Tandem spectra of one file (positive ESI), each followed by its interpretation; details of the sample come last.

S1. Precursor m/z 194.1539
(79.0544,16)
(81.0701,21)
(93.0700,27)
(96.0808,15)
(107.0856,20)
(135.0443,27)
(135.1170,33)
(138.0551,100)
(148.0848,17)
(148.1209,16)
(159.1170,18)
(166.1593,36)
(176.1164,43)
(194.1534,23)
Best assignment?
Best ion formula, uncertain: C12H20NO+. Elutes at 402 s.

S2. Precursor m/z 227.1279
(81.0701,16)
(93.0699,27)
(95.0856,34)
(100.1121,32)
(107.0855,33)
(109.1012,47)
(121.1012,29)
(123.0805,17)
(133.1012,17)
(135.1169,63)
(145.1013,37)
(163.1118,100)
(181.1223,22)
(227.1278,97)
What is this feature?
C12H19O4+; most likely C12H18O4 as [M+H]+. No structure assigned. Confidence 0.87. Elutes at 404 s.
Peak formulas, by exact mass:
- 227.1278 = precursor
- 181.1223 = C11H17O2+
- 163.1118 = C11H15O+
- 145.1013 = C11H13+
- 135.1169 = C10H15+
- 133.1012 = C10H13+
- 123.0805 = C8H11O+
- 109.1012 = C8H13+
- 107.0855 = C8H11+
- 95.0856 = C7H11+
- 93.0699 = C7H9+
- 81.0701 = C6H9+

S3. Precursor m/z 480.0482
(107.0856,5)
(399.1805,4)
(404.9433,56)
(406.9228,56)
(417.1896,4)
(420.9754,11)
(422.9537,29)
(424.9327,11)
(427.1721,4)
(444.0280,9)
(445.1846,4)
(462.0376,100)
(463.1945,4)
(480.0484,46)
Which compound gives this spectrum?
Neutral losses: H2O to 462.0376, C3H9N to 420.9754. Elutes at 406 s.

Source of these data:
Source given for the study: environmental samples
Acquired on: Q Exactive
Study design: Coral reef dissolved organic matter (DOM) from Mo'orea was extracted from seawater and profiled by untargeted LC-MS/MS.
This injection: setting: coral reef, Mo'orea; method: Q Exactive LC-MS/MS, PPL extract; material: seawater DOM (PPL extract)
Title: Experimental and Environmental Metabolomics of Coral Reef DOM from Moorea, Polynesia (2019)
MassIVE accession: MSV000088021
